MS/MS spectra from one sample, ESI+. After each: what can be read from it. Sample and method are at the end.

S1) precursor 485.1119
    207.0287 (0.114)
    223.0638 (0.269)
    225.0458 (0.487)
    226.0426 (0.292) <C12H7F2NNa+>
    227.0383 (0.549)
    299.0566 (0.244)
    300.0594 (0.340)
    301.0565 (0.608)
    302.0596 (0.164)
    485.1117 (1.000) <C23H21F3N2NaO3S+ (precursor)>
Result: Ion formula probably C23H21F3N2NaO3S+. Another ion of the same compound would help confirm this. (p = 0.87). Eluted at 549 s.

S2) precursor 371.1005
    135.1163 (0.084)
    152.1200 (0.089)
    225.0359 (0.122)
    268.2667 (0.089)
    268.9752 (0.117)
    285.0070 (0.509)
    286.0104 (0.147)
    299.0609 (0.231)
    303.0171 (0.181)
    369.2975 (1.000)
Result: Small ions: 135.1163 C10H15+. No confident formula. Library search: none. Eluted at 610 s.

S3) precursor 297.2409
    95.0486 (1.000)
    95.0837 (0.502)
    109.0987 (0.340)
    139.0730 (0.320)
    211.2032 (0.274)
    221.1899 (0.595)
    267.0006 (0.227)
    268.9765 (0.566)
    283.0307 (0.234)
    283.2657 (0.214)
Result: Ion formula probably C18H33O3+. Some main peaks are unassigned, so the spectrum may be mixed. Eluted at 533 s.

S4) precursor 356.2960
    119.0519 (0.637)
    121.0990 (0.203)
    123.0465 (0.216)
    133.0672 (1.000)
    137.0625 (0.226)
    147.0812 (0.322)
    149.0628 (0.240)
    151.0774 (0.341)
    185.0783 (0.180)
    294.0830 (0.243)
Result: No confident formula. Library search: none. Eluted at 565 s.

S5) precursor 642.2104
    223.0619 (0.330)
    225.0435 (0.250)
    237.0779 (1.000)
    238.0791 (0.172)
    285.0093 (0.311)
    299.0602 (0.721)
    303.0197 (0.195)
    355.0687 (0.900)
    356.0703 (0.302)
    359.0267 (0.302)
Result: Likely siloxane background ion. (p = 0.95). Eluted at 655 s.

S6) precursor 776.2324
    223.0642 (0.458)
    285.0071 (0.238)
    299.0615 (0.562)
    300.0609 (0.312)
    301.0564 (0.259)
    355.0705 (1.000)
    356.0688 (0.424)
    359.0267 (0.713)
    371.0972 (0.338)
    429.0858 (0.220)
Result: Likely siloxane background ion. (p = 0.95). Eluted at 657 s.

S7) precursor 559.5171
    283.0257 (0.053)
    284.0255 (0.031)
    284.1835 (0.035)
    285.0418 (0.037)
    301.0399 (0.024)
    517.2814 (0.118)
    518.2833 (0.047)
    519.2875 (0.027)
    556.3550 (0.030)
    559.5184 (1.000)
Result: The ion is C34H68N2NaO2+. Another ion of the same compound would help confirm this. Eluted at 631 s.

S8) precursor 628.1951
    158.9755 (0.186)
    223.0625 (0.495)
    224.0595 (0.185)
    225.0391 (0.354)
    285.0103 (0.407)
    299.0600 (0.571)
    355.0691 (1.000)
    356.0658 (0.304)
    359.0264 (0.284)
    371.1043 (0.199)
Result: Likely siloxane background ion. (p = 0.95). Eluted at 593 s.

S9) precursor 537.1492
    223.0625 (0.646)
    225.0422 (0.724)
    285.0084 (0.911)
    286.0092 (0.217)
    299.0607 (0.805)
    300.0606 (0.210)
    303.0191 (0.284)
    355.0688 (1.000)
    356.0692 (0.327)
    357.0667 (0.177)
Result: Likely siloxane background ion. (p = 0.95). Eluted at 577 s.

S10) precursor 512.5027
    102.0917 (0.048) <C5H12NO+>
    228.2285 (0.142)
    229.2330 (0.040)
    256.2620 (1.000) <C16H34NO+>
    257.2667 (0.195)
    274.2730 (0.077) <C16H36NO2+>
    283.2622 (0.721) <C18H35O2+>
    284.2640 (0.147)
    311.2940 (0.169) <C20H39O2+>
    512.5018 (0.364) <C32H66NO3+ (precursor)>
Result: The ion is C32H66NO3+. This scan alone may not settle the call. (p = 0.96). Eluted at 553 s.

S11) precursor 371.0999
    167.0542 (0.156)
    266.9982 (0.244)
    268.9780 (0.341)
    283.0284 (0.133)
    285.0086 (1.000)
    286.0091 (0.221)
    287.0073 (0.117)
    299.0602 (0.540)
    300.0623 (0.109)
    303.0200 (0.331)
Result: Likely siloxane background ion. (p = 0.95). Eluted at 578 s.

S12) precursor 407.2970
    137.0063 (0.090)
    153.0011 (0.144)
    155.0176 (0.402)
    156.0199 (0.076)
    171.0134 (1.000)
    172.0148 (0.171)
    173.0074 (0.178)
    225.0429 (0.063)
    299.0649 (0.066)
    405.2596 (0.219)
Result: Likely siloxane background ion. This scan alone may not settle the call. (p = 0.93). Eluted at 518 s.

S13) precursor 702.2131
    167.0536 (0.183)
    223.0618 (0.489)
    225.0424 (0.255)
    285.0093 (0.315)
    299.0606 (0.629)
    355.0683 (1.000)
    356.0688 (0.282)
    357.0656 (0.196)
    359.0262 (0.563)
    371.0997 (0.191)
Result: Likely siloxane background ion. (p = 0.95). Eluted at 632 s.

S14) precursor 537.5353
    281.2906 (0.126)
    282.2780 (1.000) <C18H36NO+>
    283.2811 (0.172)
    284.2834 (0.028)
    299.3024 (0.138)
    300.3078 (0.033)
    461.2751 (0.063)
    462.2733 (0.020)
    485.3110 (0.033)
Result: [M+H]+ of C34H68N2O2; a weak lead is N-[2-(hexadecanoylamino)ethyl]hexadecanamide, CCCCCCCCCCCCCCCC(=O)NCCNC(=O)CCCCCCCCCCCCCCC or something close to it. This scan alone may not settle the call. (p = 0.51). Eluted at 630 s.
Candidates for C34H68N2O2 [M+H]+, with the chance of each: 0.51 N-[2-(hexadecanoylamino)ethyl]hexadecanamide, CCCCCCCCCCCCCCCC(=O)NCCNC(=O)CCCCCCCCCCCCCCC; 0.49 none of these

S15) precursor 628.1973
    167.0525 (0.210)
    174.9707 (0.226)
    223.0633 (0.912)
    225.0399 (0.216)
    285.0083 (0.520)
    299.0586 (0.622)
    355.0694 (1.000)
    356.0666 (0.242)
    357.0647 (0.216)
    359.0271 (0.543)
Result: Likely siloxane background ion. (p = 0.95). Eluted at 595 s.

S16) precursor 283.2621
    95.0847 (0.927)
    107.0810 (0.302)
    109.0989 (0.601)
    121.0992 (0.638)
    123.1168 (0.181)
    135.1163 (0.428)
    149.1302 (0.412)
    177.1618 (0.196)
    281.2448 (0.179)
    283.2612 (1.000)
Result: Small ions: 123.1168 C9H15+, 95.0847 C7H11+. No confident formula. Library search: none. Eluted at 557 s.

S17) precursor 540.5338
    225.0430 (0.122)
    256.2635 (1.000) <C16H34NO+>
    257.2661 (0.205)
    274.2787 (0.072)
    283.2622 (0.425) <C18H35O2+>
    284.2925 (0.409) <C18H38NO+>
    285.2964 (0.134)
    311.2926 (0.911) <C20H39O2+>
    312.2948 (0.183)
    540.5360 (0.748) <C34H70NO3+ (precursor)>
Result: Ion formula probably C34H70NO3+. This scan alone may not settle the call. (p = 0.87). Eluted at 574 s.

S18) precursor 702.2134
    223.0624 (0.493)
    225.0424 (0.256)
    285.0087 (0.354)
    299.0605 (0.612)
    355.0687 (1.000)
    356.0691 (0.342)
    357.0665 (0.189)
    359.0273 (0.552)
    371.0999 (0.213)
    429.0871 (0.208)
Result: Likely siloxane background ion. (p = 0.95). Eluted at 635 s.

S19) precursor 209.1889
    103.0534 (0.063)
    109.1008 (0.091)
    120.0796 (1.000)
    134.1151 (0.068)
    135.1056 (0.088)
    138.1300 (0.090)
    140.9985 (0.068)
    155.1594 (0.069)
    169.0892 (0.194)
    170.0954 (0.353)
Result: Small ions: 109.1008 C8H13+. No confident formula. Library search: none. Eluted at 531 s.

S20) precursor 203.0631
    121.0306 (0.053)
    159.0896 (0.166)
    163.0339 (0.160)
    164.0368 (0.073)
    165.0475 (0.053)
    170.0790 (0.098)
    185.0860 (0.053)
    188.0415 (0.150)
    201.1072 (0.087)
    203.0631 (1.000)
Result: Ion formula probably C11H11N2S+. This scan alone may not settle the call. Eluted at 623 s.

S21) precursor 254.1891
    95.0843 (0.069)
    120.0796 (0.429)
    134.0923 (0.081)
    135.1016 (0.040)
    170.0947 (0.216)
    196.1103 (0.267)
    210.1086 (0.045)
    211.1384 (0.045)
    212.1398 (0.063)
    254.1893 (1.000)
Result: Small ions: 120.0796 C8H10N+. Possible markers: 120.0796 (phenylalanine immonium). No confident formula. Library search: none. Eluted at 568 s.

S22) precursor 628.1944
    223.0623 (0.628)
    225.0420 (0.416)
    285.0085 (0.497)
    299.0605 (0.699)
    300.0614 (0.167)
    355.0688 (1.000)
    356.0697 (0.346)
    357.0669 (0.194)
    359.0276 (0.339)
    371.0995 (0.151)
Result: Likely siloxane background ion. (p = 0.95). Eluted at 606 s.

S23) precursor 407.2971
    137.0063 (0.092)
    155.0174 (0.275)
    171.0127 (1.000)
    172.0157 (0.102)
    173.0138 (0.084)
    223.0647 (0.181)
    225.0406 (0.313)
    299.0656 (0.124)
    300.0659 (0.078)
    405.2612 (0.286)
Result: Likely siloxane background ion. This scan alone may not settle the call. (p = 0.93). Eluted at 517 s.

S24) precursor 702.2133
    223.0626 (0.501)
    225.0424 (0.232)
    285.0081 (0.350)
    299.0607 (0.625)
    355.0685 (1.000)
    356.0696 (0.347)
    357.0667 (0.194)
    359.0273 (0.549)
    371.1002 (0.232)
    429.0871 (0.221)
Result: Likely siloxane background ion. (p = 0.95). Eluted at 634 s.

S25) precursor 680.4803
    439.2000 (0.152) <C26H32O4P+>
    495.2633 (1.000) <C30H40O4P+>
    496.2682 (0.345)
    551.3289 (0.471) <C34H48O4P+>
    552.3295 (0.309)
    553.3263 (0.110) <C33H48NO4P+•>
    607.3854 (0.409) <C38H56O4P+ (loss of C4H11N)>
    608.3976 (0.127) <C38H57O4P+•>
    663.4559 (0.212)
    664.4559 (0.124) <C42H65O4P+•>
Result: [M+NH4]+ of C42H63O4P, probably Tris(2,4-di-tert-butylphenyl)phosphate, CC(C)(C)c1ccc(OP(=O)(Oc2ccc(C(C)(C)C)cc2C(C)(C)C)Oc2ccc(C(C)(C)C)cc2C(C)(C)C)c(C(C)(C)C)c1. (p = 0.80). Eluted at 615 s.
Candidates for C42H63O4P [M+NH4]+, with the chance of each: 0.80 Tris(2,4-di-tert-butylphenyl)phosphate, CC(C)(C)c1ccc(OP(=O)(Oc2ccc(C(C)(C)C)cc2C(C)(C)C)Oc2ccc(C(C)(C)C)cc2C(C)(C)C)c(C(C)(C)C)c1; 0.20 none of these

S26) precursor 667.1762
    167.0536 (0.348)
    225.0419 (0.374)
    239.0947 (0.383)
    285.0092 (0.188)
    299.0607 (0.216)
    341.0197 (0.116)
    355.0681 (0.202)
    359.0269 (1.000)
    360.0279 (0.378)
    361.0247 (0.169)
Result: Likely siloxane background ion. (p = 0.95). Eluted at 634 s.

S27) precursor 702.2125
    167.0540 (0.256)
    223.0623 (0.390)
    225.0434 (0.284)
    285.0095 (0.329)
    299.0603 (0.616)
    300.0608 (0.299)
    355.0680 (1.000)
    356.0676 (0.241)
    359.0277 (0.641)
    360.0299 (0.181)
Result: Likely siloxane background ion. (p = 0.95). Eluted at 627 s.

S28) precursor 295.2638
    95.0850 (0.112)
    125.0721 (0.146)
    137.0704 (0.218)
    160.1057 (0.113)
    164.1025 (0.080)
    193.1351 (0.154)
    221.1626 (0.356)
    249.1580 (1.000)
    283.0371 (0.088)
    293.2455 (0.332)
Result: Small ions: 95.0850 C7H11+. No confident formula. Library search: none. Eluted at 598 s.

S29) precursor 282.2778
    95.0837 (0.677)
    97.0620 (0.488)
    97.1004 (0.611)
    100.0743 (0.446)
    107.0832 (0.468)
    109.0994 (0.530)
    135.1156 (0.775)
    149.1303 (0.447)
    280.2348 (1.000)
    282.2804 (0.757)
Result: Small ions: 97.1004 C7H13+. No confident formula. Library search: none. Eluted at 611 s.

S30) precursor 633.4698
    179.0676 (0.056) <C8H12NaO3+>
    249.1817 (0.093) <C14H26NaO2+>
    305.2418 (0.124)
    319.2222 (1.000) <C18H32NaO3+>
    320.2267 (0.209)
    321.2390 (0.590) <C18H34NaO3+>
    322.2422 (0.084)
    335.2179 (0.185) <C18H32NaO4+>
    335.2509 (0.059)
    337.2345 (0.185)
Result: C36H66NaO7+; most likely C36H66O7 as [M+Na]+. No structure assigned. (p = 0.72). Eluted at 530 s.

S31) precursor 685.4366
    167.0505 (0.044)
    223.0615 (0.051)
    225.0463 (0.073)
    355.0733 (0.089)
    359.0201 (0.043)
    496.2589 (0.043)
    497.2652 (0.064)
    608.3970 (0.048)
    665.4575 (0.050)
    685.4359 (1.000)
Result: Ion formula probably C42H63NaO4P+. Another ion of the same compound would help confirm this. Eluted at 615 s.

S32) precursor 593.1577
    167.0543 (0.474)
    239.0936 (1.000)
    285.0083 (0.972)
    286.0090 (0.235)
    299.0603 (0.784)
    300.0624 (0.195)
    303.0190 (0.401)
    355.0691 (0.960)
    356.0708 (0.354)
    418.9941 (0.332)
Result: Likely siloxane background ion. (p = 0.95). Eluted at 605 s.

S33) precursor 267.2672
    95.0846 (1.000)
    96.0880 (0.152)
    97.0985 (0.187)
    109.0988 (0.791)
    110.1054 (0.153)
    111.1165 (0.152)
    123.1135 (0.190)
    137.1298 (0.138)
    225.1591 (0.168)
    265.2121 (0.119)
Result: C18H35O+; most likely C18H34O as [M+H]+. No structure assigned. Some main peaks are unassigned, so the spectrum may be mixed. Eluted at 573 s.

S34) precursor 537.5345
    223.0623 (0.243)
    225.0405 (0.216)
    281.2960 (0.082)
    282.2785 (1.000) <C18H36NO+>
    283.0270 (0.090)
    283.2791 (0.192)
    299.0583 (0.229)
    299.3033 (0.130) <C18H39N2O+>
    300.0580 (0.110)
    485.3105 (0.061)
Result: C34H69N2O2+; most likely C34H68N2O2 as [M+H]+. No structure assigned. (p = 0.79). Eluted at 624 s.
Candidates for C34H68N2O2 [M+H]+, with the chance of each: 0.38 N-[2-(hexadecanoylamino)ethyl]hexadecanamide, CCCCCCCCCCCCCCCC(=O)NCCNC(=O)CCCCCCCCCCCCCCC; 0.04 2-hexyl-N-[2-(2-hexyldecanoylamino)ethyl]decanamide, CCCCCCCCC(CCCCCC)C(=O)NCCNC(=O)C(CCCCCC)CCCCCCCC; 0.58 none of these

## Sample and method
Mass spectrometer: maXis
Sample metadata: run type: blank; method: C18 reversed phase, ESI positive, maXis Q-TOF
Study: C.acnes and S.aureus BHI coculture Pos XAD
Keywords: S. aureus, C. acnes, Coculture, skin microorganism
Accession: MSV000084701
